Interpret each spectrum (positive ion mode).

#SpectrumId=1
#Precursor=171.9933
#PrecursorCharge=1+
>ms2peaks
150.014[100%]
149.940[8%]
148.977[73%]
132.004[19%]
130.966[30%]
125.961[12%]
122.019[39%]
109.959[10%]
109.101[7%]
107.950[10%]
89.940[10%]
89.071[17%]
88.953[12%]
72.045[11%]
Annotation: No confident formula. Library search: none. Retention time: 2.3 min.

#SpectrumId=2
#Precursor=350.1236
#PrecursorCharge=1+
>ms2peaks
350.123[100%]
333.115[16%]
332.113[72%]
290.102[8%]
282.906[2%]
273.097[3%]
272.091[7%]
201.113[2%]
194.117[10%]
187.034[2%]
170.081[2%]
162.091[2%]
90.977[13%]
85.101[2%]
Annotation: Mass differences fit H2O to 332.113, C2H4O2 to 290.102. Tentative formulas, best first: C17H20NO7+ (70% of fragment height). If right, neutral C17H19NO7, [M+H]+. Under C17H20NO7+: assigned ions: 332.113 C17H18NO6+, 290.102 C15H16NO5+, 272.091 C15H14NO4+, 194.117 C11H16NO2+. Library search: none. Retention time: 2.8 min.

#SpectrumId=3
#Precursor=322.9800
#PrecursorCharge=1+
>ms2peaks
313.000[41%]
303.993[18%]
285.020[26%]
207.120[9%]
206.117[100%]
191.094[7%]
165.054[6%]
156.011[66%]
130.016[8%] C4H5ClN3+
108.044[23%]
106.053[94%]
93.058[9%]
92.050[18%]
58.066[8%]
Annotation: Best ion formula, uncertain: C7H8ClN6O3S2+. Retention time: 2.4 min.

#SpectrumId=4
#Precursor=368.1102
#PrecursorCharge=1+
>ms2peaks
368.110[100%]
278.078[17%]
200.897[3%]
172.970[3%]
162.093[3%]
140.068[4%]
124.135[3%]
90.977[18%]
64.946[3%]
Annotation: Best ion formula, uncertain: C18H19NNaO6+. A better scan would help confirm this. Retention time: 2.7 min.

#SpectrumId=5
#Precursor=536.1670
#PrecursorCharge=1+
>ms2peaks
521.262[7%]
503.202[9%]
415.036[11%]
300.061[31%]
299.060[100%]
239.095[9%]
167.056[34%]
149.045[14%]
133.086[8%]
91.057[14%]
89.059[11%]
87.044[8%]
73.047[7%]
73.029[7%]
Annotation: Reads as siloxane background ion. Retention time: 2.6 min.

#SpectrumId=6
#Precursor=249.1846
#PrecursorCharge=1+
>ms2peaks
249.184[13%] C16H25O2+ precursor
226.954[31%]
226.046[5%]
208.944[23%]
203.938[13%]
185.927[5%]
176.120[5%]
162.099[7%]
161.096[100%] C11H13O+ loss of C5H12O
160.125[19%]
150.068[32%]
133.102[5%] C10H13+
133.065[5%] C9H9O+
124.087[6%]
Annotation: Best ion formula, uncertain: C16H25O2+. Retention time: 2.3 min.

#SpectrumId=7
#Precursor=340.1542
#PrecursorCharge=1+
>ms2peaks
340.155[9%] C20H22NO4+ precursor
323.146[5%]
322.144[19%] C20H20NO3+ loss of H2O
305.069[3%]
304.132[1%]
296.126[1%]
259.118[4%]
239.071[5%] C15H11O3+
193.065[1%]
180.089[2%]
179.085[10%] C14H11+
102.091[16%] C5H12NO+
59.069[3%]
58.066[100%] C3H8N+
Annotation: Ion formula C20H22NO4+; adduct and structure open. A better scan would help confirm this. Retention time: 2.7 min.

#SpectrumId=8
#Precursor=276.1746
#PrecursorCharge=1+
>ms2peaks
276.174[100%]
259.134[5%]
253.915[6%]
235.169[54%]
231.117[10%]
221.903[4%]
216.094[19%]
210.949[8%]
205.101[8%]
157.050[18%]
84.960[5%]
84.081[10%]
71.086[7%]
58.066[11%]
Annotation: Ion C20H22N+, likely [M+H]+ of C20H21N; structure open. Retention time: 2.8 min.

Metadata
Instrument: Q Exactive
Sample: run type: standard; material: sulfa drug standard mix (sulfamethazine, sulfamethizole, sulfachloropyridazine, amitriptyline, coumarin 314)
Project: ONR RatStudy
